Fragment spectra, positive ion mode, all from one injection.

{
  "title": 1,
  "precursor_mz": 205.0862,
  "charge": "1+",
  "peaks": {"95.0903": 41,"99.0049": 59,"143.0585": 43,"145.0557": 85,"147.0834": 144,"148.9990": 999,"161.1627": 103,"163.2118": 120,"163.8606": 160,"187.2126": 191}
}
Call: The ion is C12H13O3+. A better scan would help confirm this. Much of the strong signal is not assigned to this ion. Elutes at 22.6 min.

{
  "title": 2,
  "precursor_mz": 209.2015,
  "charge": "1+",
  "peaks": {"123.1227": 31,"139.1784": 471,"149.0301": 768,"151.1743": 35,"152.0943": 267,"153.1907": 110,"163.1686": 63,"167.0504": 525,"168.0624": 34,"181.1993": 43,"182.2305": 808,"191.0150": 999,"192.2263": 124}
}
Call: The ion is C13H25N2+. A better scan would help confirm this. Much of the strong signal is not assigned to this ion. Elutes at 22.6 min.

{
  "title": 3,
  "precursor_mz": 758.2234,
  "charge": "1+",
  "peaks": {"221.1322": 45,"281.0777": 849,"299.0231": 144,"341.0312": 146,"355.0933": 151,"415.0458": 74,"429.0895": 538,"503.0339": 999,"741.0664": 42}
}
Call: Reads as siloxane background ion. A better scan would help confirm this. Estimated probability 0.93. Elutes at 22.6 min.

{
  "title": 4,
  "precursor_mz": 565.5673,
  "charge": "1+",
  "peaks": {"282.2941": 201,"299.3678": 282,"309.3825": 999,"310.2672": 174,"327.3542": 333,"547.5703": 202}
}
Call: Ion formula probably C36H73N2O2+. A better scan would help confirm this. Much of the strong signal is not assigned to this ion. Elutes at 22.7 min.

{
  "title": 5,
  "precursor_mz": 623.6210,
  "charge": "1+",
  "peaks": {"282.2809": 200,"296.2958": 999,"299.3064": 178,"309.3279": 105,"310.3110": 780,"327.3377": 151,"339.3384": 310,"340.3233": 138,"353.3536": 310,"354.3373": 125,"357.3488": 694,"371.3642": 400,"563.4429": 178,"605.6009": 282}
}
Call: Reads as inorganic or metal-containing ion. A better scan would help confirm this. Estimated probability 0.78. Elutes at 22.7 min.

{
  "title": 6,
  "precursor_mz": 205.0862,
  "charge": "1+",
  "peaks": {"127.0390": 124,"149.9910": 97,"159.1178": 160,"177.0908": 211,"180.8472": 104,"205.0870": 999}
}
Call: The ion is C12H13O3+. Elutes at 22.7 min.

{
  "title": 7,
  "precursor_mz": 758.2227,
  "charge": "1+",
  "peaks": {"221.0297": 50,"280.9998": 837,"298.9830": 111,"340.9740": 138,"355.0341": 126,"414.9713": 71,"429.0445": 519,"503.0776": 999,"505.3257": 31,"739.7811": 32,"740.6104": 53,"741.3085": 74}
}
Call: Reads as siloxane background ion. A better scan would help confirm this. Estimated probability 0.93. Elutes at 22.8 min.

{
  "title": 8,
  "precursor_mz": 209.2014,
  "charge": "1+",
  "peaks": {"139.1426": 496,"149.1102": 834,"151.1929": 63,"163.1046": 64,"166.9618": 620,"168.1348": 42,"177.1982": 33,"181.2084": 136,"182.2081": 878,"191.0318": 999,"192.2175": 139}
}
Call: The ion is C13H25N2+. A better scan would help confirm this. Much of the strong signal is not assigned to this ion. Elutes at 22.8 min.

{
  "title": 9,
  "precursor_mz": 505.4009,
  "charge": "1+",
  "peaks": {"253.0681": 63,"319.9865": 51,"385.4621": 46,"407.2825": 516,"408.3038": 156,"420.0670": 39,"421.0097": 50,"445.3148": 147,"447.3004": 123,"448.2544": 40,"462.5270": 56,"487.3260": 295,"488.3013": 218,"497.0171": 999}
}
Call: Ion formula probably C30H53N2O4+. A better scan would help confirm this. Much of the strong signal is not assigned to this ion. Elutes at 22.8 min.

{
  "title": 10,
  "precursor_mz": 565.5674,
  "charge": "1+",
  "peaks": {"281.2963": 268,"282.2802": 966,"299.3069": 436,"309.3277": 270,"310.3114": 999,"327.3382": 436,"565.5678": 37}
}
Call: Likely N-[2-(hexadecanoylamino)ethyl]octadecanamide, CCCCCCCCCCCCCCCCCC(=O)NCCNC(=O)CCCCCCCCCCCCCCC or a close isomer (C36H72N2O2, [M+H]+). Likely class: Fatty Acyls. Estimated probability 0.73. Elutes at 22.8 min.
Peak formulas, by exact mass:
565.5678 C36H73N2O2+ (precursor)
327.3382 C20H43N2O+
310.3114 C20H40NO+
309.3277 C20H41N2+
299.3069 C18H39N2O+
282.2802 C18H36NO+
281.2963 C18H37N2+
Structure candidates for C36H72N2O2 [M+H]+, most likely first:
N-[2-(hexadecanoylamino)ethyl]octadecanamide, CCCCCCCCCCCCCCCCCC(=O)NCCNC(=O)CCCCCCCCCCCCCCC: 0.73
something else: 0.27

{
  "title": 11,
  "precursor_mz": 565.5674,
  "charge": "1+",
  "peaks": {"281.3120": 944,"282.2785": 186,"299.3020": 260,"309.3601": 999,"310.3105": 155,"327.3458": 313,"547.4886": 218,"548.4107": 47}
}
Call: The ion is C36H73N2O2+. A better scan would help confirm this. Much of the strong signal is not assigned to this ion. Elutes at 22.9 min.

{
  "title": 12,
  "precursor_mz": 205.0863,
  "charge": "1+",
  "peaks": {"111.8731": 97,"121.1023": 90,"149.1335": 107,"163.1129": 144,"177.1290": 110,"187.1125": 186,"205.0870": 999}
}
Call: Ion formula probably C12H13O3+. A better scan would help confirm this. Elutes at 22.9 min.

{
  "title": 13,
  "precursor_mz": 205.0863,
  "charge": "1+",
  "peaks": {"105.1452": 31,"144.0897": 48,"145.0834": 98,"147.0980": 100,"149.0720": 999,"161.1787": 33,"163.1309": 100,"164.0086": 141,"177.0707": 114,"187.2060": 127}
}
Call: Ion formula probably C12H13O3+. A better scan would help confirm this. Much of the strong signal is not assigned to this ion. Elutes at 22.9 min.

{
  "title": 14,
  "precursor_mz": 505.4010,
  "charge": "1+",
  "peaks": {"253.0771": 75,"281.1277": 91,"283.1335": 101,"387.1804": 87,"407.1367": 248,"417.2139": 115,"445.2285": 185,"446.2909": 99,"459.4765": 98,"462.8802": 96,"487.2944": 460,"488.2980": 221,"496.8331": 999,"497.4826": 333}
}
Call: Ion formula probably C30H53N2O4+. A better scan would help confirm this. Elutes at 23.0 min.

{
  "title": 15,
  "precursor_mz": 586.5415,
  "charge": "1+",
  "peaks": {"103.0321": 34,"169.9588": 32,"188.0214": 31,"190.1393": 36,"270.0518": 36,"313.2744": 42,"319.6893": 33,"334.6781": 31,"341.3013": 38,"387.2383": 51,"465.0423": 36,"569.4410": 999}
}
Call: Ion formula probably C35H72NO5+. Much of the strong signal is not assigned to this ion. Elutes at 23.1 min.

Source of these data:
Instrument: LTQ Velos ETD
Sample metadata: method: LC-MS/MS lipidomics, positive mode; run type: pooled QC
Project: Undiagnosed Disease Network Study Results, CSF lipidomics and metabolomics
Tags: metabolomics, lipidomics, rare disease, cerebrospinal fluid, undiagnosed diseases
